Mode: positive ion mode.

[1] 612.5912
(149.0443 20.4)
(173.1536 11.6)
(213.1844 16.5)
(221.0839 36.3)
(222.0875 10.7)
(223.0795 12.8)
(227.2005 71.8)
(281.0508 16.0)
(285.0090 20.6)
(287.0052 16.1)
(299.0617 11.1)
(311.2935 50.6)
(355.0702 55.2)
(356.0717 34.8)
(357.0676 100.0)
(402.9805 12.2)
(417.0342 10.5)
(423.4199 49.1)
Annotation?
Low-mass fragments fit 173.1536 C10H21O2+, 149.0443 C5H9O5+. No formula scored well. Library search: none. Eluted at 68.0 min.

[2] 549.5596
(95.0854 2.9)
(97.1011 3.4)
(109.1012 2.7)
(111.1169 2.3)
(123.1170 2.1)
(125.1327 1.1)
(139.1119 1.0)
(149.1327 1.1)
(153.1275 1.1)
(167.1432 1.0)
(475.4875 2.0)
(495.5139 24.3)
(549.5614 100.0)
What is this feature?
Tentative composition C37H73O2+. Eluted at 68.2 min.
Annotated peaks: 549.5614 precursor; 495.5139 C33H67O2+ (loss of C4H6); 475.4875 C33H63O+ (loss of C4H10O); 167.1432 C11H19O+; 153.1275 C10H17O+; 149.1327 C11H17+; 139.1119 C9H15O+; 125.1327 C9H17+; 123.1170 C9H15+; 111.1169 C8H15+; 109.1012 C8H13+; 97.1011 C7H13+; 95.0854 C7H11+

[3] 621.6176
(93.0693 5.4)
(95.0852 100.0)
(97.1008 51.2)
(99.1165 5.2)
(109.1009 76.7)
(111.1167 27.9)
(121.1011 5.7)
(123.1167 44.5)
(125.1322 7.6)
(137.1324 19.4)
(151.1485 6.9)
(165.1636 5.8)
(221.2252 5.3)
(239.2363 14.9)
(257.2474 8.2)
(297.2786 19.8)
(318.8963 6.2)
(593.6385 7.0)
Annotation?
Tentative formulas, best first: C41H81O3+ 0.84. If right, neutral C41H80O3, [M+H]+. Assuming C41H81O3+: assigned ions: 297.2786 C19H37O2+, 257.2474 C16H33O2+, 239.2363 C16H31O+, 165.1636 C12H21+, 151.1485 C11H19+, 137.1324 C10H17+, 125.1322 C9H17+, 123.1167 C9H15+, 121.1011 C9H13+, 111.1167 C8H15+, 109.1009 C8H13+, 99.1165 C7H15+, 97.1008 C7H13+, 95.0852 C7H11+, 93.0693 C7H9+. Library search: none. Eluted at 68.2 min.

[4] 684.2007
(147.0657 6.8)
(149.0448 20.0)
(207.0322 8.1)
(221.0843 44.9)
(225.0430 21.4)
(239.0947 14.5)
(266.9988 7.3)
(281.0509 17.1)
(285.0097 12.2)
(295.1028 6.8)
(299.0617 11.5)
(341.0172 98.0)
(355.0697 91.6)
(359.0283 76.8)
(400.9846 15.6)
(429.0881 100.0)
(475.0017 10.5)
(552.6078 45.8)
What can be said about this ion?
Low-mass fragments fit 149.0448 C5H9O5+. No formula scored well. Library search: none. Eluted at 68.3 min.

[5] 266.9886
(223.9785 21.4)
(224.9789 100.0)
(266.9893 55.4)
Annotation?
Reads as inorganic or metal-containing ion. Eluted at 68.5 min.

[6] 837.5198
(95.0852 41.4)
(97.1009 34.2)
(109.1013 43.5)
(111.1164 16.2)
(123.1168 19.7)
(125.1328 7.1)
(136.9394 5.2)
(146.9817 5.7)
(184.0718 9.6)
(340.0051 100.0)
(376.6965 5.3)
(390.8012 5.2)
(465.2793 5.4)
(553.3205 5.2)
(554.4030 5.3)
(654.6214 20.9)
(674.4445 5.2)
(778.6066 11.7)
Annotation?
Low-mass fragments fit 125.1328 C9H17+, 123.1168 C9H15+, 111.1164 C8H15+, 109.1013 C8H13+, 97.1009 C7H13+, 95.0852 C7H11+. No formula scored well. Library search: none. Eluted at 68.5 min.

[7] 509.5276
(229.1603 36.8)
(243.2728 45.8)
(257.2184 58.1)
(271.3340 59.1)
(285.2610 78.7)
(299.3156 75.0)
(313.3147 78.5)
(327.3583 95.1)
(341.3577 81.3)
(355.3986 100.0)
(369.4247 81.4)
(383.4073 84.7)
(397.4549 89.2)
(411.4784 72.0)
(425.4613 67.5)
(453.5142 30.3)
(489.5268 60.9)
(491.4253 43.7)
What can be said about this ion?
Tentative composition C34H69O2+. This scan alone may not settle the call. Much of the strong signal is not assigned to this ion. Eluted at 68.8 min.

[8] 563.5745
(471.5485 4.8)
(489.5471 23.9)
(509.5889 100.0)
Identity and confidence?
Reads as inorganic or metal-containing ion. Eluted at 68.8 min.

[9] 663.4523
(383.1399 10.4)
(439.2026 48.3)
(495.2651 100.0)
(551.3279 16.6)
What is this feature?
Likely Tris(2,4-di-tert-butylphenyl)phosphate, CC(C)(C)c1ccc(OP(=O)(Oc2ccc(C(C)(C)C)cc2C(C)(C)C)Oc2ccc(C(C)(C)C)cc2C(C)(C)C)c(C(C)(C)C)c1 or a close isomer (C42H63O4P, [M+H]+). Likely class: Organic phosphoric acids and derivatives. Eluted at 69.1 min.
Annotated peaks: 551.3279 C34H48O4P+; 495.2651 C30H40O4P+; 439.2026 C26H32O4P+; 383.1399 C22H24O4P+
Structure candidates for C42H63O4P [M+H]+, most likely first: Tris(2,4-di-tert-butylphenyl)phosphate, CC(C)(C)c1ccc(OP(=O)(Oc2ccc(C(C)(C)C)cc2C(C)(C)C)Oc2ccc(C(C)(C)C)cc2C(C)(C)C)c(C(C)(C)C)c1: 0.43; tris(3,5-ditert-butylphenyl) phosphate, CC(C)(C)c1cc(OP(=O)(Oc2cc(C(C)(C)C)cc(C(C)(C)C)c2)Oc2cc(C(C)(C)C)cc(C(C)(C)C)c2)cc(C(C)(C)C)c1: 0.03; not listed: 0.54

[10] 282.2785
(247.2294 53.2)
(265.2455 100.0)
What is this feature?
Ion formula C18H36NO+; adduct and structure open. This scan alone may not settle the call. Much of the strong signal is not assigned to this ion. Eluted at 69.1 min.

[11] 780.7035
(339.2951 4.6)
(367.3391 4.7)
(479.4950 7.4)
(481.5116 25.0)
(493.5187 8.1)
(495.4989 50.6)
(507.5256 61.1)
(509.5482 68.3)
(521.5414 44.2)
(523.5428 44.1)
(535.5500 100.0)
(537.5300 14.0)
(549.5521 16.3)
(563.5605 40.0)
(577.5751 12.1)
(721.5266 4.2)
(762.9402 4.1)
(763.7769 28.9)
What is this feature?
Tentative composition C48H94NO6+. This scan alone may not settle the call. Eluted at 69.1 min.

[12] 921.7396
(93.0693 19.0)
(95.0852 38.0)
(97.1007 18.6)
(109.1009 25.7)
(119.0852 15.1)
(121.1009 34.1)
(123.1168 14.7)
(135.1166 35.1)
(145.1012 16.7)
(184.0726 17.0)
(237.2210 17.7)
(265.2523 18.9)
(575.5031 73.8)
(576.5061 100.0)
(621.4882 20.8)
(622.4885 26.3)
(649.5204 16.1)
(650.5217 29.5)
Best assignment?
Low-mass fragments fit 145.1012 C11H13+, 135.1166 C10H15+, 123.1168 C9H15+, 121.1009 C9H13+, 119.0852 C9H11+, 109.1009 C8H13+, 97.1007 C7H13+, 95.0852 C7H11+, 93.0693 C7H9+. No formula scored well. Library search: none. Eluted at 69.3 min.

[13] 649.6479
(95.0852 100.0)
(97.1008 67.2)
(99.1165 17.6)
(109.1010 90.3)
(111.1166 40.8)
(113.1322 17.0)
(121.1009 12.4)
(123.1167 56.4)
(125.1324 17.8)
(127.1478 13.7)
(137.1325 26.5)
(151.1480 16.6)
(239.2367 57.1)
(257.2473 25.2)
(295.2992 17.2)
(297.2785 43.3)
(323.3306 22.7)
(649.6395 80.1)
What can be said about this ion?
Tentative formulas, best first: C43H85O3+ 0.89. If right, neutral C43H84O3, [M+H]+. Assuming C43H85O3+: peaks explained: 323.3306 C22H43O+, 297.2785 C19H37O2+, 295.2992 C20H39O+, 257.2473 C16H33O2+, 239.2367 C16H31O+, 151.1480 C11H19+, 137.1325 C10H17+, 127.1478 C9H19+, 125.1324 C9H17+, 123.1167 C9H15+, 121.1009 C9H13+, 113.1322 C8H17+, 111.1166 C8H15+, 109.1010 C8H13+, 99.1165 C7H15+, 97.1008 C7H13+, 95.0852 C7H11+. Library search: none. Eluted at 69.3 min.

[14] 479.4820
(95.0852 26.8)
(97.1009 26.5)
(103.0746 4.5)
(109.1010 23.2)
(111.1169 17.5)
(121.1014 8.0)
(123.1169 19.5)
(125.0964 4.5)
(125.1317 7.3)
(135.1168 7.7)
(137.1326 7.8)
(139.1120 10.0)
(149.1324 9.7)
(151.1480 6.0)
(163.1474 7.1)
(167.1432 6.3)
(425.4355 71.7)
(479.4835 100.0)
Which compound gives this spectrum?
Tentative composition C32H63O2+. Eluted at 69.5 min.
Annotated peaks: 479.4835 precursor; 425.4355 C28H57O2+ (loss of C4H6); 167.1432 C11H19O+; 163.1474 C12H19+; 151.1480 C11H19+; 149.1324 C11H17+; 139.1120 C9H15O+; 137.1326 C10H17+; 135.1168 C10H15+; 125.1317 C9H17+; 125.0964 C8H13O+; 123.1169 C9H15+; 121.1014 C9H13+; 111.1169 C8H15+; 109.1010 C8H13+; 103.0746 C5H11O2+; 97.1009 C7H13+; 95.0852 C7H11+

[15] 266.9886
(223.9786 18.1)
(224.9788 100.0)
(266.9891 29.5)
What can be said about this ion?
Reads as inorganic or metal-containing ion. Eluted at 69.5 min.

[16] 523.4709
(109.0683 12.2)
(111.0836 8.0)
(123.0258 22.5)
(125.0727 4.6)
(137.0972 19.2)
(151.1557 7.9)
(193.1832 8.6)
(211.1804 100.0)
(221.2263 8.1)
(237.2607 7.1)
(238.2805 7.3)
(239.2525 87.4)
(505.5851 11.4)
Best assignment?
Ion formula C33H63O4+; adduct and structure open. This scan alone may not settle the call. Eluted at 69.5 min.

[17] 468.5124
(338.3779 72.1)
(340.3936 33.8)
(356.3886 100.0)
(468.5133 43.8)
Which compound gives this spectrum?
Ion C31H66NO+, likely [M]+ of C31H66NO; structure open. Eluted at 70.0 min.
Annotated peaks: 468.5133 precursor; 356.3886 C23H50NO+; 340.3936 C23H50N+; 338.3779 C23H48N+

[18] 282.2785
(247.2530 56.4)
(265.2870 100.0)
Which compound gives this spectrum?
Ion formula C18H36NO+; adduct and structure open. This scan alone may not settle the call. Much of the strong signal is not assigned to this ion. Eluted at 70.2 min.

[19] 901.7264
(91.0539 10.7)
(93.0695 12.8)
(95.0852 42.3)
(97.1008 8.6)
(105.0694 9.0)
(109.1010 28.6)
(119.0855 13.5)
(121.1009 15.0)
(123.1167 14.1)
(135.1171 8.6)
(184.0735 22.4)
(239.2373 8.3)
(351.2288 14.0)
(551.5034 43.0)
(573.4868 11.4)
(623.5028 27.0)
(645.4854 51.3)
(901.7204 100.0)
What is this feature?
Low-mass fragments fit 135.1171 C10H15+, 123.1167 C9H15+, 121.1009 C9H13+, 119.0855 C9H11+, 109.1010 C8H13+, 105.0694 C8H9+, 97.1008 C7H13+, 95.0852 C7H11+, 93.0695 C7H9+, 91.0539 C7H7+. Often a marker: 91.0539 (benzyl or tropylium); isomers are possible. No formula scored well. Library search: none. Eluted at 70.2 min.

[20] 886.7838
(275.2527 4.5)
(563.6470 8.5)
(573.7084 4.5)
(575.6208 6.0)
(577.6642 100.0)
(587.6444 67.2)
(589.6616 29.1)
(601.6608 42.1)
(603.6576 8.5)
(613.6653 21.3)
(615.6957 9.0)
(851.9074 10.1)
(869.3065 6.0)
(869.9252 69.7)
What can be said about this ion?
Tentative composition C56H104NO6+. Eluted at 70.3 min.

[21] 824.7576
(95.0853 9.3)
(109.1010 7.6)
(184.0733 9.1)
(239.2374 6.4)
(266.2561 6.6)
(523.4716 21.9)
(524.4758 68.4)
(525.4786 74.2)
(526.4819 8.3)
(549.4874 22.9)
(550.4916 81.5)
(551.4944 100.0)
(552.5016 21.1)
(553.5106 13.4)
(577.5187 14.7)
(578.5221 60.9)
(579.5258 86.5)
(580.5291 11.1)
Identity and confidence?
Low-mass fragments fit 109.1010 C8H13+, 95.0853 C7H11+. No formula scored well. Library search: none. Eluted at 70.3 min.

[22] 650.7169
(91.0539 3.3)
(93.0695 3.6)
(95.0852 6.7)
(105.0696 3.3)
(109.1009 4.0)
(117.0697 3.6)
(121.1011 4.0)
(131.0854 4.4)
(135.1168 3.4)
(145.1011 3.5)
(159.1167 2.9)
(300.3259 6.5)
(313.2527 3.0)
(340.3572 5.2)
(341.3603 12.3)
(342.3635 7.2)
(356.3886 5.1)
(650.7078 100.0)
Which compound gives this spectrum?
Reads as inorganic or metal-containing ion. This scan alone may not settle the call. Eluted at 70.3 min.

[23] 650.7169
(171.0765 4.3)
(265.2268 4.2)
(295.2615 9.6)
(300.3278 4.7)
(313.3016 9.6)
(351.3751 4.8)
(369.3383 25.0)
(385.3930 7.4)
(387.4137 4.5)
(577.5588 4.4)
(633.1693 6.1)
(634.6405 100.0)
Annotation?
Reads as inorganic or metal-containing ion. This scan alone may not settle the call. Eluted at 70.4 min.

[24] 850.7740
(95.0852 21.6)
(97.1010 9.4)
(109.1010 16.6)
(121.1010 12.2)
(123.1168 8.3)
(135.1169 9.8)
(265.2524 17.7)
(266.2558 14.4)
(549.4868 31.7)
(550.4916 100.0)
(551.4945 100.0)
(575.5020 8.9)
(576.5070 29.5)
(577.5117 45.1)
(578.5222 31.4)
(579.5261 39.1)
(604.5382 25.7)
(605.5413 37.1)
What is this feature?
Tentative composition C53H102NO6+. The selected precursor is its M+2 isotope peak. Eluted at 70.4 min.

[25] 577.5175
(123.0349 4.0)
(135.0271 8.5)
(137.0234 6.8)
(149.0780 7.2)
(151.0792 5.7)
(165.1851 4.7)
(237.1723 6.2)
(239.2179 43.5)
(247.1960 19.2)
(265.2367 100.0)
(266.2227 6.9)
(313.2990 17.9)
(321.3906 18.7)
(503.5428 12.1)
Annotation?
Tentative composition C37H69O4+. This scan alone may not settle the call. Eluted at 70.4 min.

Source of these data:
Species: Homo sapiens
Acquired on: LTQ Orbitrap Velos
Time: 12 hours
Treatment: MERS-CoV delta16 mutant infection
Method: lipidomics, positive mode
Material: Calu-3 2B4 cells
Title: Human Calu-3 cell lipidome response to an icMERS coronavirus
